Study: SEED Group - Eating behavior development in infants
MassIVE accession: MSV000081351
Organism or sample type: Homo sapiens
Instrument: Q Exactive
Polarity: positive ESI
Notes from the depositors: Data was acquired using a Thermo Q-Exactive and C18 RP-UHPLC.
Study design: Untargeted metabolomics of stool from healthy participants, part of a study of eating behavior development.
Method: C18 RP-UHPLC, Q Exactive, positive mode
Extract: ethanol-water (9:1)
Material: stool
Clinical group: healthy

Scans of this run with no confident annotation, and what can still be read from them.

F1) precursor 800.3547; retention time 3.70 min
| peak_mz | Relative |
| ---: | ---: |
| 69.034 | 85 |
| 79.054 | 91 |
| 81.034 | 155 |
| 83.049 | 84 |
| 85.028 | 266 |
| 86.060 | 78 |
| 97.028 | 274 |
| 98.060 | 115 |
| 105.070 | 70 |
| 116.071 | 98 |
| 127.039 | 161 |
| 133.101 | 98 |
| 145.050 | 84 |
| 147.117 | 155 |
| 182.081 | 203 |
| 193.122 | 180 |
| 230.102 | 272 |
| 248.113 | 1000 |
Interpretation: Low-mass fragments fit 147.117 C11H15+, 127.039 C6H7O3+, 116.071 C5H10NO2+, 105.070 C8H9+, 98.060 C5H8NO+, 97.028 C5H5O2+, 86.060 C4H8NO+, 85.028 C4H5O2+, 83.049 C5H7O+, 81.034 C5H5O+, 79.054 C6H7+, 69.034 C4H5O+.

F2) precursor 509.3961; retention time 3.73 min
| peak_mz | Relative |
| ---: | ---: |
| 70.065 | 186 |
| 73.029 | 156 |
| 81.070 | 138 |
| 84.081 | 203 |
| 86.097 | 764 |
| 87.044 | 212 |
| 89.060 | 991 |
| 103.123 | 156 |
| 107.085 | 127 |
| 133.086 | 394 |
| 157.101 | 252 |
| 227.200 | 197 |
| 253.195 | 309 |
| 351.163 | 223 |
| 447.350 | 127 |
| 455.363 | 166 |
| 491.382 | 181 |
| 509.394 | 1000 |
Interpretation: [M+NH4]+ of C29H49NO5; a weak lead is Lipstatin, CCCCCC=CCC=CCC(CC1OC(=O)C1CCCCCC)OC(=O)C(CC(C)C)NC=O or something close to it. (p = 0.69).
Candidates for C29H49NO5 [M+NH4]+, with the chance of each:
Lipstatin, CCCCCC=CCC=CCC(CC1OC(=O)C1CCCCCC)OC(=O)C(CC(C)C)NC=O: 0.69
something else: 0.31
Peak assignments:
m/z 70.065 C4H8N+
m/z 73.029 C3H5O2+
m/z 81.070 C6H9+
m/z 84.081 C5H10N+
m/z 86.097 C5H12N+
m/z 87.044 C4H7O2+
m/z 103.123 C5H15N2+
m/z 107.085 C8H11+
m/z 157.101 C12H13+
m/z 227.200 C14H27O2+
m/z 253.195 C19H25+
m/z 455.363 C29H47N2O2+ (loss of 3 H2O)
m/z 491.382 C29H51N2O4+ (loss of H2O)
m/z 509.394 C29H53N2O5+ (precursor)

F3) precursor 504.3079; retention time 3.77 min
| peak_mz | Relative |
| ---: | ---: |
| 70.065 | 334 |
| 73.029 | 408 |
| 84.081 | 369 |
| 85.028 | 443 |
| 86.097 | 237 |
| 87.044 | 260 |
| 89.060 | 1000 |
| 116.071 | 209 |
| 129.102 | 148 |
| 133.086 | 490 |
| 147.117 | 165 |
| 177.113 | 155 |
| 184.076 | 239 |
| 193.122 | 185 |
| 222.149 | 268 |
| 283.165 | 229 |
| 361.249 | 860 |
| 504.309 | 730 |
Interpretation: Tentative formulas, best first: C25H47NO7P+ (92% of fragment height). If right, neutral C25H46NO7P, [M+H]+. Assuming C25H47NO7P+: main product ions: 361.249 C19H38O4P+, 222.149 C13H20NO2+, 193.122 C12H17O2+, 184.076 C12H10NO+, 147.117 C11H15+, 116.071 C5H10NO2+, 87.044 C4H7O2+, 86.097 C5H12N+, 85.028 C4H5O2+, 84.081 C5H10N+, 73.029 C3H5O2+, 70.065 C4H8N+.

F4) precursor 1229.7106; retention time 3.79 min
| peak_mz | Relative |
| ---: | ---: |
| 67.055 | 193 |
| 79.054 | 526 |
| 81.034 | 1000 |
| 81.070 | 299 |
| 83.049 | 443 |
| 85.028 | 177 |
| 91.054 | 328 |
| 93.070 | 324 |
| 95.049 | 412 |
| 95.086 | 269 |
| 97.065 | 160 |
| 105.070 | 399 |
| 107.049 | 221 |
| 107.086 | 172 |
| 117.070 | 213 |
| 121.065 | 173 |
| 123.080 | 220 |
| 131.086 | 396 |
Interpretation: Likely formula C28H54O14 ([2M+H]+, ion C56H109O28+). This ion alone may not settle the call. (p = 0.89).
Peak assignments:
m/z 67.055 C5H7+
m/z 79.054 C6H7+
m/z 81.034 C5H5O+
m/z 81.070 C6H9+
m/z 83.049 C5H7O+
m/z 85.028 C4H5O2+
m/z 91.054 C7H7+
m/z 93.070 C7H9+
m/z 95.049 C6H7O+
m/z 95.086 C7H11+
m/z 97.065 C6H9O+
m/z 105.070 C8H9+
m/z 107.049 C7H7O+
m/z 107.086 C8H11+
m/z 117.070 C9H9+
m/z 121.065 C8H9O+
m/z 123.080 C8H11O+
m/z 131.086 C10H11+

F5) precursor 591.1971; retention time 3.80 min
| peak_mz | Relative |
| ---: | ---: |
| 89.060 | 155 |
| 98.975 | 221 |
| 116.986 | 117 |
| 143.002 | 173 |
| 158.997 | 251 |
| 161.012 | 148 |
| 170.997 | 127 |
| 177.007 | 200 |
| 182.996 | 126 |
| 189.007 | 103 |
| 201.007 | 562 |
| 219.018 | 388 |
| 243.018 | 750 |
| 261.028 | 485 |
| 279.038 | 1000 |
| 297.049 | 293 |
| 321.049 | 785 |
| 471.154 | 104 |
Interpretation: Low-mass fragments fit 89.060 C4H9O2+.

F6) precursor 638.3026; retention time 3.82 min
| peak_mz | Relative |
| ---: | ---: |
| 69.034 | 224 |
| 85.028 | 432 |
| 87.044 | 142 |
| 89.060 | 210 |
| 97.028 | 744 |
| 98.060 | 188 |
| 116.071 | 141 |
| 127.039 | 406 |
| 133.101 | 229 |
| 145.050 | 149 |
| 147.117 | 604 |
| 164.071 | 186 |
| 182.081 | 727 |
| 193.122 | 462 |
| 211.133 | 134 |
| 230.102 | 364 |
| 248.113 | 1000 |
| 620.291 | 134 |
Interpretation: Tentative formulas, best first: C28H48NO15+ (100% of fragment height). Assuming C28H48NO15+: assigned ions: 620.291 C28H46NO14+, 248.113 C10H18NO6+, 230.102 C10H16NO5+, 211.133 C12H19O3+, 193.122 C12H17O2+, 182.081 C9H12NO3+, 164.071 C9H10NO2+, 147.117 C11H15+, 145.050 C6H9O4+, 127.039 C6H7O3+, 116.071 C5H10NO2+, 98.060 C5H8NO+, 97.028 C5H5O2+, 89.060 C4H9O2+, 87.044 C4H7O2+, 85.028 C4H5O2+, 69.034 C4H5O+. Neutral losses: H2O to 620.291.

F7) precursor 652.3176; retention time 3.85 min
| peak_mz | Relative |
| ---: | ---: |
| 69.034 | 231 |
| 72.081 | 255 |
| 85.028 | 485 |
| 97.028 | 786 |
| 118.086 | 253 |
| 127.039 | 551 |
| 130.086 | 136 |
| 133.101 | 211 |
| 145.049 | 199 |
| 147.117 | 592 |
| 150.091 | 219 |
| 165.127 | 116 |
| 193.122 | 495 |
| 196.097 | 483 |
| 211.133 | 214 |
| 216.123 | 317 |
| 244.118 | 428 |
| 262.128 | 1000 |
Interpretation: Likely formula C29H49NO15 ([M+H]+, ion C29H50NO15+). (p = 0.85).
Peak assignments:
m/z 69.034 C4H5O+
m/z 72.081 C4H10N+
m/z 85.028 C4H5O2+
m/z 97.028 C5H5O2+
m/z 118.086 C5H12NO2+
m/z 127.039 C6H7O3+
m/z 130.086 C6H12NO2+
m/z 145.049 C6H9O4+
m/z 147.117 C11H15+
m/z 150.091 C9H12NO+
m/z 165.127 C11H17O+
m/z 193.122 C12H17O2+
m/z 196.097 C10H14NO3+
m/z 211.133 C12H19O3+
m/z 216.123 C10H18NO4+
m/z 244.118 C11H18NO5+
m/z 262.128 C11H20NO6+

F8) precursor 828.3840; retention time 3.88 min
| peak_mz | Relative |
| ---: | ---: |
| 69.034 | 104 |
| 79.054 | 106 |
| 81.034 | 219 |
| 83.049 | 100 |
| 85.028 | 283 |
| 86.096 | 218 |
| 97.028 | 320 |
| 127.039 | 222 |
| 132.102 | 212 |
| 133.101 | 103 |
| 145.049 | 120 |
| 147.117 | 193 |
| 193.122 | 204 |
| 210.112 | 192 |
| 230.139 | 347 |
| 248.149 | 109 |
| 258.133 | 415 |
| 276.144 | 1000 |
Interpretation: Best ion formula, uncertain: C36H62NO20+. (p = 0.77).
Peak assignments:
m/z 69.034 C4H5O+
m/z 79.054 C6H7+
m/z 81.034 C5H5O+
m/z 83.049 C5H7O+
m/z 85.028 C4H5O2+
m/z 86.096 C5H12N+
m/z 97.028 C5H5O2+
m/z 127.039 C6H7O3+
m/z 132.102 C6H14NO2+
m/z 145.049 C6H9O4+
m/z 147.117 C11H15+
m/z 193.122 C12H17O2+
m/z 210.112 C11H16NO3+
m/z 230.139 C11H20NO4+
m/z 248.149 C11H22NO5+
m/z 258.133 C12H20NO5+
m/z 276.144 C12H22NO6+

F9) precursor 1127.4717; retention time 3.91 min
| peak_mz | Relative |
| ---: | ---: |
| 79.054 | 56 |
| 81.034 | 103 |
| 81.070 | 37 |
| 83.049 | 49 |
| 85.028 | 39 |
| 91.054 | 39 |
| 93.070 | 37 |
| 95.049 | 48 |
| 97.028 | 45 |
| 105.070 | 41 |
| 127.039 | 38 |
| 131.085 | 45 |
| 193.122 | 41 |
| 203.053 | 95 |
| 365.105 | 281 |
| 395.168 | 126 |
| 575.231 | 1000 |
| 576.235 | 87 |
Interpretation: Low-mass fragments fit 81.034 C5H5O+, 79.054 C6H7+.

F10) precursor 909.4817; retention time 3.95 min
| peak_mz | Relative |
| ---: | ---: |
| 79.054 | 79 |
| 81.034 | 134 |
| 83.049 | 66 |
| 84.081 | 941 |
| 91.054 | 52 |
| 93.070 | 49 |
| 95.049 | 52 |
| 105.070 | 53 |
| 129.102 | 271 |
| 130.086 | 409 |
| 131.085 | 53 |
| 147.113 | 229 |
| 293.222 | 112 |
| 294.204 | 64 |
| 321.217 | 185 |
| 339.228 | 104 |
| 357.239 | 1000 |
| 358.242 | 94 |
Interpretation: Low-mass fragments fit 147.113 C6H15N2O2+, 131.085 C10H11+, 130.086 C6H12NO2+, 129.102 C6H13N2O+, 105.070 C8H9+, 95.049 C6H7O+, 91.054 C7H7+, 84.081 C5H10N+, 83.049 C5H7O+, 81.034 C5H5O+, 79.054 C6H7+.

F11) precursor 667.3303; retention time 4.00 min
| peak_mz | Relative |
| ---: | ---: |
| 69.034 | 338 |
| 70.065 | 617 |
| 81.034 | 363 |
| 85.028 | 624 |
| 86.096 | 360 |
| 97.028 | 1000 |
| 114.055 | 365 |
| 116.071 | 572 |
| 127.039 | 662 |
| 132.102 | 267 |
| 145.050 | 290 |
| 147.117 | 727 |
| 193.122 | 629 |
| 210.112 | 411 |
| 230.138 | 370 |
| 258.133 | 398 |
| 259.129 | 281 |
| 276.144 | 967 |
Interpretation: Low-mass fragments fit 147.117 C11H15+, 132.102 C6H14NO2+, 127.039 C6H7O3+, 116.071 C5H10NO2+, 114.055 C5H8NO2+, 97.028 C5H5O2+, 86.096 C5H12N+, 85.028 C4H5O2+, 81.034 C5H5O+, 70.065 C4H8N+, 69.034 C4H5O+.

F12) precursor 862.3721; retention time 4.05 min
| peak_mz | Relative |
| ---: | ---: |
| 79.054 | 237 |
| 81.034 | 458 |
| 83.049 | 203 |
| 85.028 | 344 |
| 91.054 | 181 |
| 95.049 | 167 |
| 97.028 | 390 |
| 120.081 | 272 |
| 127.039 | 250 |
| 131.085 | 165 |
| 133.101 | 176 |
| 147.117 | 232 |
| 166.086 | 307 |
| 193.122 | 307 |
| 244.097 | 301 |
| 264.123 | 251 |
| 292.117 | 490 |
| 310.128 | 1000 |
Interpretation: Low-mass fragments fit 147.117 C11H15+, 131.085 C10H11+, 127.039 C6H7O3+, 120.081 C8H10N+, 97.028 C5H5O2+, 95.049 C6H7O+, 91.054 C7H7+, 85.028 C4H5O2+, 83.049 C5H7O+, 81.034 C5H5O+, 79.054 C6H7+.

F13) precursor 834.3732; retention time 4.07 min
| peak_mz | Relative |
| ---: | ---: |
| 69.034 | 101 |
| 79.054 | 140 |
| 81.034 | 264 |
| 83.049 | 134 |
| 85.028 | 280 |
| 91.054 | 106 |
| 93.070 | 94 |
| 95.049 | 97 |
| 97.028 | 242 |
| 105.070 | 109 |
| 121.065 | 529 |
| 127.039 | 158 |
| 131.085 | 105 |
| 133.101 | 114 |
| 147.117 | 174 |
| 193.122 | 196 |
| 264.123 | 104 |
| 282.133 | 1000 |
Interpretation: Low-mass fragments fit 147.117 C11H15+, 131.085 C10H11+, 127.039 C6H7O3+, 121.065 C8H9O+, 105.070 C8H9+, 97.028 C5H5O2+, 95.049 C6H7O+, 93.070 C7H9+, 91.054 C7H7+, 85.028 C4H5O2+, 83.049 C5H7O+, 81.034 C5H5O+, 79.054 C6H7+, 69.034 C4H5O+.

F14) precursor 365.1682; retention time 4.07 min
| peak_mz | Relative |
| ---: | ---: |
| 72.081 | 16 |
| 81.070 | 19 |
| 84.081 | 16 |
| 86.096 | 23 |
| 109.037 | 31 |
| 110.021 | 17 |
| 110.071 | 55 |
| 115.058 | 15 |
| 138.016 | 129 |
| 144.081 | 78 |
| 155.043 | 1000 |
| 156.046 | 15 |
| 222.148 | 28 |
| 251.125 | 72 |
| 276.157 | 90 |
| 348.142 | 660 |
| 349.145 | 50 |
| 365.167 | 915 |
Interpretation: Best ion formula, uncertain: C16H26N2NaO6+. Class: Carboxylic acids and derivatives. (p = 0.80).
Peak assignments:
m/z 138.016 C4H5NNaO3+
m/z 144.081 C10H10N+
m/z 155.043 C4H8N2NaO3+
m/z 251.125 C12H20NaO4+
m/z 276.157 C14H23NNaO3+ (loss of C2H3NO3)
m/z 348.142 C16H23NNaO6+ (loss of NH3)
m/z 365.167 C16H26N2NaO6+ (precursor)

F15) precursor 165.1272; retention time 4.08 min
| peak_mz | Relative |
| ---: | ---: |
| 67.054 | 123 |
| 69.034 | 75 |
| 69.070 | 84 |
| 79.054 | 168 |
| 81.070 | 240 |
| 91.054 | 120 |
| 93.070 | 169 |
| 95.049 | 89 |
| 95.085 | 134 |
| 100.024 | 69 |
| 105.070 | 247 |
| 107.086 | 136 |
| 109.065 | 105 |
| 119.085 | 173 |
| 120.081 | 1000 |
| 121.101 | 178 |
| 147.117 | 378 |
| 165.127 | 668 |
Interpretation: Neutral losses: H2O to 147.117, C2H6O to 119.085, C4H8 to 109.065. Low-mass fragments fit 147.117 C11H15+, 121.101 C9H13+, 120.081 C8H10N+, 119.085 C9H11+, 109.065 C7H9O+, 107.086 C8H11+, 105.070 C8H9+, 95.085 C7H11+, 95.049 C6H7O+, 93.070 C7H9+, 91.054 C7H7+, 81.070 C6H9+, 79.054 C6H7+, 69.070 C5H9+, 69.034 C4H5O+, 67.054 C5H7+.

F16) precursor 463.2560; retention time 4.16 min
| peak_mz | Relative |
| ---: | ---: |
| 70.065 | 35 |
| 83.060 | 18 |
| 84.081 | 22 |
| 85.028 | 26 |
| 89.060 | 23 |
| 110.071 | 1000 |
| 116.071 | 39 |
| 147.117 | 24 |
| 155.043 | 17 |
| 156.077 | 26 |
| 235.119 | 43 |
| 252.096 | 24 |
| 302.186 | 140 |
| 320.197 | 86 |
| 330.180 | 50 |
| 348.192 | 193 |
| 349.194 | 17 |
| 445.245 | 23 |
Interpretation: Likely formula C23H34N4O6 ([M+H]+, ion C23H35N4O6+). (p = 0.78).
Peak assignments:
m/z 110.071 C5H8N3+
m/z 235.119 C11H15N4O2+
m/z 302.186 C17H24N3O2+
m/z 320.197 C17H26N3O3+
m/z 330.180 C18H24N3O3+
m/z 348.192 C18H26N3O4+

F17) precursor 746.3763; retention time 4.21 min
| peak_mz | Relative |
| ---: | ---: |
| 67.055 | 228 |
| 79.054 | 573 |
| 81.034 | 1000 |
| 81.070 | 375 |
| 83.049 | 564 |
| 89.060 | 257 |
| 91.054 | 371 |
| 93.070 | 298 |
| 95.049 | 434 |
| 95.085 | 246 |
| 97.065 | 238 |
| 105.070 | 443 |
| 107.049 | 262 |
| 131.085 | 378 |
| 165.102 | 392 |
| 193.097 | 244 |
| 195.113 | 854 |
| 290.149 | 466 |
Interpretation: Low-mass fragments fit 165.102 C9H13N2O+, 131.085 C10H11+, 105.070 C8H9+, 97.065 C6H9O+, 95.085 C7H11+, 95.049 C6H7O+, 93.070 C7H9+, 91.054 C7H7+, 89.060 C4H9O2+, 83.049 C5H7O+, 81.070 C6H9+, 81.034 C5H5O+, 79.054 C6H7+, 67.055 C5H7+.

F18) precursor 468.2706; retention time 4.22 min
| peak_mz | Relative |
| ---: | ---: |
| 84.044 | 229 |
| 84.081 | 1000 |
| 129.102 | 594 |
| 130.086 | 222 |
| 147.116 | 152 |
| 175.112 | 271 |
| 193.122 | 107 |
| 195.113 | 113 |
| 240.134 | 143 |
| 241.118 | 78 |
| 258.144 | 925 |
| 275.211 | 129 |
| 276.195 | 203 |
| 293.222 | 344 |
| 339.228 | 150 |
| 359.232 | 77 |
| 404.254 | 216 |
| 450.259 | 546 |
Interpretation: Best ion formula, uncertain: C26H39NNaO5+. This ion alone may not settle the call. (p = 0.65).
Peak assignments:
m/z 84.044 C4H6NO+
m/z 84.081 C5H10N+
m/z 130.086 C6H12NO2+
m/z 147.116 C11H15+
m/z 175.112 C12H15O+
m/z 193.122 C12H17O2+
m/z 276.195 C17H26NO2+
m/z 339.228 C21H32NaO2+
m/z 404.254 C25H35NNaO2+ (loss of CH2O2 + H2O)
m/z 450.259 C26H37NNaO4+ (loss of H2O)

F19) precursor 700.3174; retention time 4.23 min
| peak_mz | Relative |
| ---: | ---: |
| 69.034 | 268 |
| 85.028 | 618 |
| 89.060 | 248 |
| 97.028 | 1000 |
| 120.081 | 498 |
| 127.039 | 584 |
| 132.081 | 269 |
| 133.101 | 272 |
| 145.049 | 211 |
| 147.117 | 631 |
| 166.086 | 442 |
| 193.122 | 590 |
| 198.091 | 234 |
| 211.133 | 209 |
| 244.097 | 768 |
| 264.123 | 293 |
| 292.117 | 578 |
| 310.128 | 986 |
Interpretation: Likely formula C33H49NO15 ([M+H]+, ion C33H50NO15+). (p = 0.76).
Peak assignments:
m/z 69.034 C4H5O+
m/z 85.028 C4H5O2+
m/z 89.060 C4H9O2+
m/z 97.028 C5H5O2+
m/z 120.081 C8H10N+
m/z 127.039 C6H7O3+
m/z 132.081 C9H10N+
m/z 145.049 C6H9O4+
m/z 147.117 C11H15+
m/z 166.086 C9H12NO2+
m/z 193.122 C12H17O2+
m/z 198.091 C13H12NO+
m/z 211.133 C12H19O3+
m/z 244.097 C14H14NO3+
m/z 264.123 C14H18NO4+
m/z 292.117 C15H18NO5+
m/z 310.128 C15H20NO6+

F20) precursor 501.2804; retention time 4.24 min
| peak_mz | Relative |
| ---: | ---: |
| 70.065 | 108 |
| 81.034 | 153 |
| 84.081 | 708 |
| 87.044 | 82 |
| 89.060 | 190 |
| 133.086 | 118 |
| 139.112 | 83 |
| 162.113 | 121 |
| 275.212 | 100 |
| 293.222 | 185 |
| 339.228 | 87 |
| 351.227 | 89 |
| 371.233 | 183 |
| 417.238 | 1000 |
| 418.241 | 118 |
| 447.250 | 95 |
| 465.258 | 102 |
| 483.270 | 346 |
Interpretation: Best ion formula, uncertain: C24H41N2O9+. (p = 0.63).
Peak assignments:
m/z 70.065 C4H8N+
m/z 81.034 C5H5O+
m/z 84.081 C5H10N+
m/z 87.044 C4H7O2+
m/z 89.060 C4H9O2+
m/z 139.112 C9H15O+
m/z 162.113 C7H16NO3+
m/z 275.212 C17H27N2O+
m/z 293.222 C17H29N2O2+
m/z 339.228 C18H31N2O4+
m/z 351.227 C19H31N2O4+
m/z 371.233 C22H31N2O3+
m/z 417.238 C23H33N2O5+ (loss of CH8O4)
m/z 447.250 C24H35N2O6+ (loss of 3 H2O)
m/z 465.258 C24H37N2O7+ (loss of 2 H2O)
m/z 483.270 C24H39N2O8+ (loss of H2O)

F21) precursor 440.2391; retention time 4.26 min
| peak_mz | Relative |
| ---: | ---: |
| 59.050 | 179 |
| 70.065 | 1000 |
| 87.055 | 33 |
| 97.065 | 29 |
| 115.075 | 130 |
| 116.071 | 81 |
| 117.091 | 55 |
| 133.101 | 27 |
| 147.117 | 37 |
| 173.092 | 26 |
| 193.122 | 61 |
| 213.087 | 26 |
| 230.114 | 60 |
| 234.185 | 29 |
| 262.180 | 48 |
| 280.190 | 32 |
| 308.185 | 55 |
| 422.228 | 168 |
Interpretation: Best ion formula, uncertain: C21H34N3O7+. (p = 0.86).
Peak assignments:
m/z 59.050 C3H7O+
m/z 70.065 C4H8N+
m/z 115.075 C6H11O2+
m/z 116.071 C5H10NO2+
m/z 117.091 C6H13O2+
m/z 193.122 C12H17O2+
m/z 230.114 C9H16N3O4+
m/z 262.180 C16H24NO2+
m/z 308.185 C17H26NO4+
m/z 422.228 C21H32N3O6+ (loss of H2O)

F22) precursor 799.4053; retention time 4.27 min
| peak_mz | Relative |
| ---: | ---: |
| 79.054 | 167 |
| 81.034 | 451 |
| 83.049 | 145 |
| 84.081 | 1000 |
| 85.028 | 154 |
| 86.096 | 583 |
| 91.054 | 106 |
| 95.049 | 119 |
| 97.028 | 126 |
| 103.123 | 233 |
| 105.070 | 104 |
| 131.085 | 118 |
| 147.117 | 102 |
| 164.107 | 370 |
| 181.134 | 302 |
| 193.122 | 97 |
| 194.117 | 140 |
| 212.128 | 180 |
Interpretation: Low-mass fragments fit 164.107 C10H14NO+, 147.117 C11H15+, 131.085 C10H11+, 105.070 C8H9+, 103.123 C5H15N2+, 97.028 C5H5O2+, 95.049 C6H7O+, 91.054 C7H7+, 86.096 C5H12N+, 85.028 C4H5O2+, 84.081 C5H10N+, 83.049 C5H7O+, 81.034 C5H5O+, 79.054 C6H7+.

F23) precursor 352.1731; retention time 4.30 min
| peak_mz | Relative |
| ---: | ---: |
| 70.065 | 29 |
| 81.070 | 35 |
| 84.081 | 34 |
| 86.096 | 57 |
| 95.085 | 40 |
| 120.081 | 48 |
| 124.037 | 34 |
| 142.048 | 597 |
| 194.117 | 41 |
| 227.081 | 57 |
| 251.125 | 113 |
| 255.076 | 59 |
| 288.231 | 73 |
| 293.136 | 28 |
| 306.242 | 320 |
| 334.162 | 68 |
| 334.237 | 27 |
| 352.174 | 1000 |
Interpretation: Best ion formula, uncertain: C16H27NNaO6+. (p = 0.84).
Peak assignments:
m/z 70.065 C4H8N+
m/z 81.070 C6H9+
m/z 84.081 C5H10N+
m/z 86.096 C5H12N+
m/z 95.085 C7H11+
m/z 120.081 C8H10N+
m/z 124.037 C4H7NNaO2+
m/z 142.048 C4H9NNaO3+
m/z 194.117 C11H16NO2+
m/z 251.125 C12H20NaO4+
m/z 293.136 C14H22NaO5+ (loss of C2H5NO)
m/z 334.162 C16H25NNaO5+ (loss of H2O)
m/z 352.174 C16H27NNaO6+ (precursor)

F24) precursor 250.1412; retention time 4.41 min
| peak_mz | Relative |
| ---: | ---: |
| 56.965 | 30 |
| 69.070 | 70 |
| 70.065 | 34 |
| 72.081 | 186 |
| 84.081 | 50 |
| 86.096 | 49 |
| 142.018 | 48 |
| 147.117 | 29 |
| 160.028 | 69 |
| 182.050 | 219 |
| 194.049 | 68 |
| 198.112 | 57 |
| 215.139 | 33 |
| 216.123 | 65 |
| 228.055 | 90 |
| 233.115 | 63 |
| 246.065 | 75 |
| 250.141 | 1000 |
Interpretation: Composition C12H21NNaO3+; not identified further. This ion alone may not settle the call.

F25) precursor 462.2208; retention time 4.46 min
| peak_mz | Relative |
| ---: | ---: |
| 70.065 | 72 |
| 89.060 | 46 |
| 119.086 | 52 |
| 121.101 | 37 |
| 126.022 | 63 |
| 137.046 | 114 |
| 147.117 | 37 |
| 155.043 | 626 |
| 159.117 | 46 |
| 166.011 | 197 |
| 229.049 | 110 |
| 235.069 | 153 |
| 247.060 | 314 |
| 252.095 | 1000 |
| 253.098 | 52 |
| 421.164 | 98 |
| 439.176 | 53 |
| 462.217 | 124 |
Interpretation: Low-mass fragments fit 137.046 C5H5N4O+, 119.086 C9H11+, 70.065 C4H8N+.
